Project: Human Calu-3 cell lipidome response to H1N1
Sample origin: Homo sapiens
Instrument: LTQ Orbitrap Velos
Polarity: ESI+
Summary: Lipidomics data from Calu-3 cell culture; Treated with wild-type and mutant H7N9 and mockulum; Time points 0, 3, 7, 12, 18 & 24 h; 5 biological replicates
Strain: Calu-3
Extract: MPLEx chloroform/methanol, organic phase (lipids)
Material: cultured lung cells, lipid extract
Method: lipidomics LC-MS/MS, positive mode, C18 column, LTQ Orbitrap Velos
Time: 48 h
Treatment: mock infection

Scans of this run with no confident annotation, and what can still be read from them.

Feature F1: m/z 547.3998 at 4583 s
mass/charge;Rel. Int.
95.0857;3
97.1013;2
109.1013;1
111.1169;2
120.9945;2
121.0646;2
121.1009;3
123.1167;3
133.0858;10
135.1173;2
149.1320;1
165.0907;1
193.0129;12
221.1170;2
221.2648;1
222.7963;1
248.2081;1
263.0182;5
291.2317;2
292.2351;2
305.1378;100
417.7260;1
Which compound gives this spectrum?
Likely formula C33H54O6 ([M+H]+, ion C33H55O6+). Class: Benzene and substituted derivatives.
Chance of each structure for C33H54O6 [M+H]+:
  Tris(2-ethylhexyl)trimellitate, CCCCC(CC)COC(=O)c1ccc(C(=O)OCC(CC)CCCC)c(C(=O)OCC(CC)CCCC)c1 25%
  trioctyl benzene-1,2,4-tricarboxylate, CCCCCCCCOC(=O)c1ccc(C(=O)OCCCCCCCC)c(C(=O)OCCCCCCCC)c1 19%
  tris(6-methylheptyl) benzene-1,2,4-tricarboxylate, CC(C)CCCCCOC(=O)c1ccc(C(=O)OCCCCCC(C)C)c(C(=O)OCCCCCC(C)C)c1 5%
  none of these 51%

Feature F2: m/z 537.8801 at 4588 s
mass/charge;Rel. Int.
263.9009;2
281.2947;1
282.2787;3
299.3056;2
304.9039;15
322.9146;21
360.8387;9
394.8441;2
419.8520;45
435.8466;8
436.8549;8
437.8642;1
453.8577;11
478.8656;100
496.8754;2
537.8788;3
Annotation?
Likely inorganic or metal-containing ion.

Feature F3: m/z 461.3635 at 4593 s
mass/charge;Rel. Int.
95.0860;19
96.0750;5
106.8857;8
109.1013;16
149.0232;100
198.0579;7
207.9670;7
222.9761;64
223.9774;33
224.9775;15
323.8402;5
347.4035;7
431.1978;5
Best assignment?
Low-mass fragments fit 109.1013 C8H13+, 95.0860 C7H11+. No confident formula. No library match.

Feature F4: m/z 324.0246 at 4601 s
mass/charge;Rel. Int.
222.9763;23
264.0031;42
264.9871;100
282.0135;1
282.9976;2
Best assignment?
Losses from the precursor: C2H4O2 to 264.0031. Formula candidates: C8H16KNO8P+ (100% of fragment height). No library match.

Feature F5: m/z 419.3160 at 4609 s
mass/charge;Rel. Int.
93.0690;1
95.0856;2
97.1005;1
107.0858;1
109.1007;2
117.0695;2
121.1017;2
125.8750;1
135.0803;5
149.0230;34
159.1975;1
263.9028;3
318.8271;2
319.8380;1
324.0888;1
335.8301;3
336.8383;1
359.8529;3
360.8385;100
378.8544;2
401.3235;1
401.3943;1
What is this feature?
Likely formula C26H42O4 ([M+H]+, ion C26H43O4+). Some main peaks are unassigned, so the spectrum may be mixed.

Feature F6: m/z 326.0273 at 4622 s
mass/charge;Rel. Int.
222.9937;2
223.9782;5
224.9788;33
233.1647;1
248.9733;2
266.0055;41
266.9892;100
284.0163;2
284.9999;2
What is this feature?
Likely inorganic or metal-containing ion. A better scan would help confirm this.

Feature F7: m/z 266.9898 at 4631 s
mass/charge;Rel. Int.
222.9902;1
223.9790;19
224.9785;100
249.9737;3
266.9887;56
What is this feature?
Likely inorganic or metal-containing ion.

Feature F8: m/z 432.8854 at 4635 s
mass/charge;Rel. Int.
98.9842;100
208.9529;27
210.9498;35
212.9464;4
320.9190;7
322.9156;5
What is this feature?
Likely inorganic or metal-containing ion.

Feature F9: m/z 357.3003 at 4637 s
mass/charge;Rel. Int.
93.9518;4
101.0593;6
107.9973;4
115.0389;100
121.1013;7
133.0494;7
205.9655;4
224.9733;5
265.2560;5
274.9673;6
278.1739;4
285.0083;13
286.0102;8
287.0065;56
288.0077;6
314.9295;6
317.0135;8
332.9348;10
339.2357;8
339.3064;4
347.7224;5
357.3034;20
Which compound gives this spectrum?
Likely formula C21H40O4 ([M+H]+, ion C21H41O4+). Class: Fatty Acyls.
Chance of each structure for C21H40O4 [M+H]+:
  5-hexadecoxy-5-oxopentanoic acid, CCCCCCCCCCCCCCCCOC(=O)CCCC(=O)O 13%
  bis(2-ethylhexyl) pentanedioate, CCCCC(CC)COC(=O)CCCC(=O)OCC(CC)CCCC 7%
  none of these 80%

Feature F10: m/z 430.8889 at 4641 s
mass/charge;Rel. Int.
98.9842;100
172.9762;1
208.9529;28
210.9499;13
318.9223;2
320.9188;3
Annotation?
Likely inorganic or metal-containing ion.

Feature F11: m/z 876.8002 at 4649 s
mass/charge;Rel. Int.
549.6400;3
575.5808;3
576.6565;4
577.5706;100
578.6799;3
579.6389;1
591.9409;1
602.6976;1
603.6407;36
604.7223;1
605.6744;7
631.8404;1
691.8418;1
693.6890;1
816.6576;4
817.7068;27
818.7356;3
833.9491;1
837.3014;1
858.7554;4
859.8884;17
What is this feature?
The ion is C55H106NO6+. A better scan would help confirm this. Some main peaks are unassigned, so the spectrum may be mixed.

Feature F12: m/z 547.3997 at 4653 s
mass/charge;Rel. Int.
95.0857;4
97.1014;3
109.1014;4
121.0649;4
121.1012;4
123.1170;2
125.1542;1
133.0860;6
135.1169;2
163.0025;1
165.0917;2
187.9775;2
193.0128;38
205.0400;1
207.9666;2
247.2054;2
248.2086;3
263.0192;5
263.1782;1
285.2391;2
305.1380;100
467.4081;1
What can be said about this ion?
Likely formula C33H54O6 ([M+H]+, ion C33H55O6+). Class: Benzene and substituted derivatives.
Chance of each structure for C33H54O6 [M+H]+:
  Tris(2-ethylhexyl)trimellitate, CCCCC(CC)COC(=O)c1ccc(C(=O)OCC(CC)CCCC)c(C(=O)OCC(CC)CCCC)c1 25%
  trioctyl benzene-1,2,4-tricarboxylate, CCCCCCCCOC(=O)c1ccc(C(=O)OCCCCCCCC)c(C(=O)OCCCCCCCC)c1 19%
  tris(6-methylheptyl) benzene-1,2,4-tricarboxylate, CC(C)CCCCCOC(=O)c1ccc(C(=O)OCCCCCC(C)C)c(C(=O)OCCCCCC(C)C)c1 5%
  none of these 51%

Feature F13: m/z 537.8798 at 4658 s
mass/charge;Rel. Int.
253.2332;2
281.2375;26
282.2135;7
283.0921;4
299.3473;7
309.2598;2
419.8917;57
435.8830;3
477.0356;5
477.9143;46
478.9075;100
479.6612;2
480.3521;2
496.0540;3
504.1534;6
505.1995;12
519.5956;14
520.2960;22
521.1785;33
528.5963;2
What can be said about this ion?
Likely inorganic or metal-containing ion. A better scan would help confirm this.

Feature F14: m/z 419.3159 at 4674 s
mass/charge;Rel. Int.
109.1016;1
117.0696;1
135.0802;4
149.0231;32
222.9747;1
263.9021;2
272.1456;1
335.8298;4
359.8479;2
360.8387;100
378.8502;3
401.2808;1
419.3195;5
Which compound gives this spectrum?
Likely formula C26H42O4 ([M+H]+, ion C26H43O4+). Some main peaks are unassigned, so the spectrum may be mixed.

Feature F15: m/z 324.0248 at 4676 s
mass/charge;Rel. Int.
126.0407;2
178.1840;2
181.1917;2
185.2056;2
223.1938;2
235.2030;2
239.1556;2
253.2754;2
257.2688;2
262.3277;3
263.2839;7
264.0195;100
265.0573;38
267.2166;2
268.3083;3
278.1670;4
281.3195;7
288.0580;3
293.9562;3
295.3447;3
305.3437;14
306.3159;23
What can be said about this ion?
Likely inorganic or metal-containing ion. A better scan would help confirm this.

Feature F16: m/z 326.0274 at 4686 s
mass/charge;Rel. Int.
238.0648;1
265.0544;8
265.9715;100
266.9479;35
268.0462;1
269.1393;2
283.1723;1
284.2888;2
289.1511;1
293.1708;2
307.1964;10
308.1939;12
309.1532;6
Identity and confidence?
Likely inorganic or metal-containing ion.

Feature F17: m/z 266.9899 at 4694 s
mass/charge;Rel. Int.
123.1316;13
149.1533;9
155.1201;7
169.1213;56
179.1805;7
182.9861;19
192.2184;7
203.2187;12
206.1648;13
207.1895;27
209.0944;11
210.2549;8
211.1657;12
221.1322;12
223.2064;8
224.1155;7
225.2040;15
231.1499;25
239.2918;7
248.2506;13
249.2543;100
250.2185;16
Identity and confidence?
Likely inorganic or metal-containing ion. A better scan would help confirm this.

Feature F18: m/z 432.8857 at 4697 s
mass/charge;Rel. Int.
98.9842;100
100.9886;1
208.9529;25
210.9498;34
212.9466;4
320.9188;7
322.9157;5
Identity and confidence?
Likely inorganic or metal-containing ion.

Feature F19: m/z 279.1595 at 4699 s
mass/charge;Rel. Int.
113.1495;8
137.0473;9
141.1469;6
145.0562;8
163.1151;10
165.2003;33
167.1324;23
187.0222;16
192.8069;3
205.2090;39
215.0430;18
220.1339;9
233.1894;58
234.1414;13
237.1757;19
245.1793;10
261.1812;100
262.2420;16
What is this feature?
The ion is C16H23O4+. A better scan would help confirm this.

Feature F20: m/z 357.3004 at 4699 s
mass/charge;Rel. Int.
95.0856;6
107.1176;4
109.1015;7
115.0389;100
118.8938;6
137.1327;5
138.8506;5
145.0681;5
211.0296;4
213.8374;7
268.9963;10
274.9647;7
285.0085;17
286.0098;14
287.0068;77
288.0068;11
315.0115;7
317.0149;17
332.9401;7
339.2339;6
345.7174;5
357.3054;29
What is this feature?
Likely formula C21H40O4 ([M+H]+, ion C21H41O4+).

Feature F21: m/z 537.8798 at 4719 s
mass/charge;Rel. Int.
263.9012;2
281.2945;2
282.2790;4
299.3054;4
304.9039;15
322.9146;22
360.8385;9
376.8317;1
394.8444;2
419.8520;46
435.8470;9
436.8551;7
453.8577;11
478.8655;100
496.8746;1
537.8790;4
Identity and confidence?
Likely inorganic or metal-containing ion.

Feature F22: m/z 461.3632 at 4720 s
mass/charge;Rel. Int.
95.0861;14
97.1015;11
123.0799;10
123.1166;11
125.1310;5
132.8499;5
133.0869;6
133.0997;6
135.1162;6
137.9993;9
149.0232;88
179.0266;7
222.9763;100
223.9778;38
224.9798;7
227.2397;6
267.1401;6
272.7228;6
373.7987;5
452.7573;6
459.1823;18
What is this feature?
Ion formula probably C29H49O4+. A better scan would help confirm this.
